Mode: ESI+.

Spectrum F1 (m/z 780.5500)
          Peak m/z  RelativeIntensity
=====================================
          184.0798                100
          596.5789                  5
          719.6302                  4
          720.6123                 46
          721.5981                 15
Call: Tentative composition C44H79NO8P+. Observed at 17.6 min.

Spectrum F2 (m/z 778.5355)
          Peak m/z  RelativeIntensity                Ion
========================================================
          146.9818                 59       C2H5NaO4P+
          184.0733                 10
          313.2737                  4
          463.2220                  5     C23H37NaO6P+
          573.4874                 28        C37H65O4+
          595.4697                100
          719.4626                 20 C39H69NaO8P+ (loss of C3H9N)
          778.5355                  6        precursor
Call: Tentative composition C42H78NNaO8P+. Class: Glycerophospholipids. Estimated probability 0.51. Observed at 18.0 min.

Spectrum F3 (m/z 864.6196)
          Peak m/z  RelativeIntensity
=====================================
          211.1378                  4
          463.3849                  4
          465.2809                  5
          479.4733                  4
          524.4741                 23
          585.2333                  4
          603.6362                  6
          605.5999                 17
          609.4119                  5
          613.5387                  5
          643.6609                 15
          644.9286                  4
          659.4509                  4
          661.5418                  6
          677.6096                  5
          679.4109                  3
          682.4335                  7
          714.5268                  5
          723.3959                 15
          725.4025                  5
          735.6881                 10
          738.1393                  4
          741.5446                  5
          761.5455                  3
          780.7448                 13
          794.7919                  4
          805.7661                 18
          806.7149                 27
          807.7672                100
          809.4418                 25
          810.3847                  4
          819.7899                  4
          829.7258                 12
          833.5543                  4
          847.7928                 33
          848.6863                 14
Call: Tentative composition C46H90NO11S+. A better scan would help confirm this. Some main peaks are unassigned, so the spectrum may be mixed. Observed at 17.5 min.

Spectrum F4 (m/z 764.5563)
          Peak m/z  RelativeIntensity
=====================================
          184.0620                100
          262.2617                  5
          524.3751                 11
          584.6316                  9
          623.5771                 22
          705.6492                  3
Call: Tentative composition C44H79NO7P+. Another ion of the same compound would help confirm this. Observed at 18.5 min.

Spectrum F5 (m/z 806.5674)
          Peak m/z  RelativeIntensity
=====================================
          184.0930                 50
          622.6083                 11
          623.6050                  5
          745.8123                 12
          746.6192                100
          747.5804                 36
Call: Tentative composition C46H81NO8P+. A better scan would help confirm this. Observed at 18.7 min.

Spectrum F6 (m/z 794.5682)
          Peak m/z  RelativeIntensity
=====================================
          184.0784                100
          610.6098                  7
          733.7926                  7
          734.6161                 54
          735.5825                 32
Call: Tentative composition C45H81NO8P+. Some main peaks are unassigned, so the spectrum may be mixed. Observed at 18.2 min.

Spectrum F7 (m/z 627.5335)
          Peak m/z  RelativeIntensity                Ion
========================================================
           91.0539                 16            C7H7+
           93.0696                 12            C7H9+
           95.0853                 30           C7H11+
           97.0646                  3
           97.1010                 10           C7H13+
          105.0697                 15            C8H9+
          107.0855                  7           C8H11+
          109.1011                 18           C8H13+
          111.1167                  6           C8H15+
          117.0699                  8            C9H9+
          119.0855                 23           C9H11+
          121.1013                  8           C9H13+
          123.1167                  8           C9H15+
          131.0856                  8          C10H11+
          133.1012                 19          C10H13+
          135.1167                  5          C10H15+
          137.1325                  4          C10H17+
          143.0853                  4
          145.1013                  6          C11H13+
          147.1168                  8          C11H15+
          157.1011                  4
          161.1326                  6          C12H17+
          171.1169                  5          C13H15+
          175.1480                  4          C13H19+
          203.1794                 20          C15H23+
          267.2687                  5         C18H35O+
          269.2267                  5          C20H29+
          341.3051                100        C21H41O3+
          395.3159                 11        C24H43O4+
          627.5348                 38        precursor
Call: Tentative composition C41H71O4+. Observed at 17.3 min.

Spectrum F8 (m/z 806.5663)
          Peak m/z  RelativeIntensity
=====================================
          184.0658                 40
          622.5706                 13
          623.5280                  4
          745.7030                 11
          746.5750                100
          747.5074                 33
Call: Tentative composition C46H81NO8P+. A better scan would help confirm this. Observed at 17.8 min.

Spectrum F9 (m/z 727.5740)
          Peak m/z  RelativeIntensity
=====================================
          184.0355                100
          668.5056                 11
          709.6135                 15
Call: Tentative composition C41H80N2O6P+. A better scan would help confirm this. Observed at 17.2 min.

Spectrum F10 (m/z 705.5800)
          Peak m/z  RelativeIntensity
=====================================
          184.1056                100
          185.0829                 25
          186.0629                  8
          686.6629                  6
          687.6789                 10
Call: Tentative composition C40H82O7P+. A better scan would help confirm this. Some main peaks are unassigned, so the spectrum may be mixed. Observed at 18.3 min.

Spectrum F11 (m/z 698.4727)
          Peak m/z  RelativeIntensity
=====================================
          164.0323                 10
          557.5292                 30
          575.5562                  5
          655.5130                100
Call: Composition C36H70NNaO8P+; not identified further. A better scan would help confirm this. Some main peaks are unassigned, so the spectrum may be mixed. Observed at 18.1 min.

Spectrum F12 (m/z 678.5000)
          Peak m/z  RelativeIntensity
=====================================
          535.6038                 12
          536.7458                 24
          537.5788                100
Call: Likely inorganic or metal-containing ion. Estimated probability 0.80. Observed at 18.1 min.

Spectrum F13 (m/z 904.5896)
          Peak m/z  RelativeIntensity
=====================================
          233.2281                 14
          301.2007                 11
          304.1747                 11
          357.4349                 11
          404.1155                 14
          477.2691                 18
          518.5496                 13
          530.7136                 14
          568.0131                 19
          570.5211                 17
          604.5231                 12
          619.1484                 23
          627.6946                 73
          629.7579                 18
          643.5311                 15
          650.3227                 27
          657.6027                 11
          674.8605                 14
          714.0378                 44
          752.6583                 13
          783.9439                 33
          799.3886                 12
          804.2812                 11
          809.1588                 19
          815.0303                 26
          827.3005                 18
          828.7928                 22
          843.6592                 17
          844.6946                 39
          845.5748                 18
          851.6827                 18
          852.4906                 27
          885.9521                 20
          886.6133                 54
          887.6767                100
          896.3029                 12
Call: Tentative composition C47H87NO13P+. A better scan would help confirm this. Some main peaks are unassigned, so the spectrum may be mixed. Observed at 17.2 min.

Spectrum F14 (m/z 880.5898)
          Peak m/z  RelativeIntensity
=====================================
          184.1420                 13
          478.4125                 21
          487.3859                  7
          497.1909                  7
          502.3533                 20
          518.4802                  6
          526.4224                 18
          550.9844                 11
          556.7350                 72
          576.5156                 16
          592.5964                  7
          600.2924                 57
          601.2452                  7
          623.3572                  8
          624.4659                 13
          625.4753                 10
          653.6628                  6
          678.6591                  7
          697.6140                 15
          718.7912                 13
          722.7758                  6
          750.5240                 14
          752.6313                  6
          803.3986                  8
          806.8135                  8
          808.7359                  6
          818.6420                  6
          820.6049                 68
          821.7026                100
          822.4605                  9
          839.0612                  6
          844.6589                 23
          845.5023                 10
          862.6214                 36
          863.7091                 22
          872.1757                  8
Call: Tentative composition C45H87NO13P+. Observed at 17.4 min.

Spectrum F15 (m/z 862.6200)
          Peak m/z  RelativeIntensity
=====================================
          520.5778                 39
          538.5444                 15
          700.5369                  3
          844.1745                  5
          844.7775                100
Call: Tentative composition C46H88NO13+. A better scan would help confirm this. Some main peaks are unassigned, so the spectrum may be mixed. Observed at 18.4 min.

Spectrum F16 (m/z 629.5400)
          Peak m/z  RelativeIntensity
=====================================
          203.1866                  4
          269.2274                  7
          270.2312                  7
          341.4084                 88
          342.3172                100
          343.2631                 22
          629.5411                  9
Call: Tentative composition C41H71O4+. What was isolated is the M+2 isotope of that ion. Observed at 17.1 min.

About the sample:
Instrument: LTQ Velos ETD
Preparation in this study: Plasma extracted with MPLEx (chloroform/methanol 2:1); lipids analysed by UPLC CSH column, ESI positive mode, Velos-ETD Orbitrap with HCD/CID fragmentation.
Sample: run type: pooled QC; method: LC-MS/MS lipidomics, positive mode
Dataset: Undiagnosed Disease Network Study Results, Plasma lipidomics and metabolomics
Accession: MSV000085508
